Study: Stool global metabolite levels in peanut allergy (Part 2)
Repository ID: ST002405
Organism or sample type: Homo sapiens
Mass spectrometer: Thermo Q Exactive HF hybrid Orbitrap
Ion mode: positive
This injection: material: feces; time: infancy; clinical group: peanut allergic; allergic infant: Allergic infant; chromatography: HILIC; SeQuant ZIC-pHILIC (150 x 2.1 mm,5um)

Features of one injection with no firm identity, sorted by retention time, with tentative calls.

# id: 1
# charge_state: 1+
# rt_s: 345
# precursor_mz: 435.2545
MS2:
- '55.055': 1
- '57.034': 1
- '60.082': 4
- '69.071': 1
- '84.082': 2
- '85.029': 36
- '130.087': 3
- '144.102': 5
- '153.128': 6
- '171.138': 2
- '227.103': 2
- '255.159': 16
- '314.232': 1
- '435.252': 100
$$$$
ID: Small ions: 85.029 C4H5O2+, 84.082 C5H10N+, 60.082 C3H10N+. Often a marker: 85.029 (the acylcarnitine marker); isomers are possible.

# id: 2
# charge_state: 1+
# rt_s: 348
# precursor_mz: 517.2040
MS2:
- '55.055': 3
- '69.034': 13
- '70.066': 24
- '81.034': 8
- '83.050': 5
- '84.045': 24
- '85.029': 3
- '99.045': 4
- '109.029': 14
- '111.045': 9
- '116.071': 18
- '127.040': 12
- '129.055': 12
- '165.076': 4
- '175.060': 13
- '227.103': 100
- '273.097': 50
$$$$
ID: Candidate ion formulas, none certain: C22H33N2O12+ 0.22. Small ions: 116.071 C5H10NO2+, 84.045 C4H6NO+, 70.066 C4H8N+. Often a marker: 84.045 (glutamate or glutamine fragment), 70.066 (proline immonium); isomers are possible.

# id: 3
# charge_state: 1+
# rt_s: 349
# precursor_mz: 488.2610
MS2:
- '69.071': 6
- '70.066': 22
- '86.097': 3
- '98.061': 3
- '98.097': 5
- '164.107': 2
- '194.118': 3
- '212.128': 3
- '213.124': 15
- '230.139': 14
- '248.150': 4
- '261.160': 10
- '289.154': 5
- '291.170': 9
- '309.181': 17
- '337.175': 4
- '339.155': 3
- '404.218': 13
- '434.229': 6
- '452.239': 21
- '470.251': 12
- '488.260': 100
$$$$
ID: Candidate ion formulas, none certain: C22H38N3O9+ 0.62. The first would be C22H37N3O9 as [M+H]+. Losses from the precursor: H2O to 470.251, 2 H2O to 452.239, 3 H2O to 434.229. Small ions: 98.097 C6H12N+, 70.066 C4H8N+, 69.071 C5H9+. Often a marker: 70.066 (proline immonium); isomers are possible.

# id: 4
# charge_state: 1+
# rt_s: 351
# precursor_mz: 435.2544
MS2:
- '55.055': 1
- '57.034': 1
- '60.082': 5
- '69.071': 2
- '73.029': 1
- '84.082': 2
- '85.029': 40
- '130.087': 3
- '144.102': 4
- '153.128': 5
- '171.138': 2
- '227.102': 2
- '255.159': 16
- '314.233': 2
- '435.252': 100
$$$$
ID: Small ions: 85.029 C4H5O2+, 84.082 C5H10N+, 60.082 C3H10N+. Often a marker: 85.029 (the acylcarnitine marker); isomers are possible.

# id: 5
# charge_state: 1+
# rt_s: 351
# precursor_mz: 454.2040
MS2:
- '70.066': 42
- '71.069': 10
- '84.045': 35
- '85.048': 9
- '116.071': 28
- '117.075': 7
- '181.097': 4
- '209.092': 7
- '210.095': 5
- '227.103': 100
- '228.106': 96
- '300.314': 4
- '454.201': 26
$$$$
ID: Best ion formula, uncertain: C20H29N4O8+. The selected precursor is its M+1 isotope peak. Confidence 0.66.

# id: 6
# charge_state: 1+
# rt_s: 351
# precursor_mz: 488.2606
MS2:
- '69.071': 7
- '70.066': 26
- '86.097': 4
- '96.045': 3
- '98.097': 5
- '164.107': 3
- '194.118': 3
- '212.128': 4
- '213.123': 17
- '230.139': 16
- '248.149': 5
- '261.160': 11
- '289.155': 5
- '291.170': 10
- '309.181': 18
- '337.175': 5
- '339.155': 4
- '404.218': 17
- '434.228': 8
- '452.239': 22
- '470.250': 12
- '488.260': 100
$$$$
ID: Candidate ion formulas, none certain: C22H38N3O9+ 0.63. The first would be C22H37N3O9 as [M+H]+. Losses from the precursor: H2O to 470.250, 2 H2O to 452.239, 3 H2O to 434.228. Small ions: 98.097 C6H12N+, 70.066 C4H8N+, 69.071 C5H9+. Often a marker: 70.066 (proline immonium); isomers are possible.

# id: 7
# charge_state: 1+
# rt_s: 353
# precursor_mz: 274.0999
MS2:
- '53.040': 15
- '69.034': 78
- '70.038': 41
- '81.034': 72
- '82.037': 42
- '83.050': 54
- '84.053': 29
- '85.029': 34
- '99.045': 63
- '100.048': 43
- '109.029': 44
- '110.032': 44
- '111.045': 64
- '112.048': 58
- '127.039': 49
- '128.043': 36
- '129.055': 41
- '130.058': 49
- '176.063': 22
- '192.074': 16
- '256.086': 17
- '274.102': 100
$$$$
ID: Best ion formula, uncertain: C12H17O7+. The selected precursor is its M+1 isotope peak. Confidence 0.75.

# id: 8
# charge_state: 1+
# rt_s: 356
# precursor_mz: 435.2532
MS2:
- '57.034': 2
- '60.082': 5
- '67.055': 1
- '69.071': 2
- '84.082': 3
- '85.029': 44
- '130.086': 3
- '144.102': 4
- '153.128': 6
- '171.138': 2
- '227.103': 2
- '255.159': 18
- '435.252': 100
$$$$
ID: Candidate ion formulas, none certain: C20H39N2O6S+ 0.27. Small ions: 85.029 C4H5O2+, 84.082 C5H10N+, 60.082 C3H10N+. Often a marker: 85.029 (the acylcarnitine marker); isomers are possible.
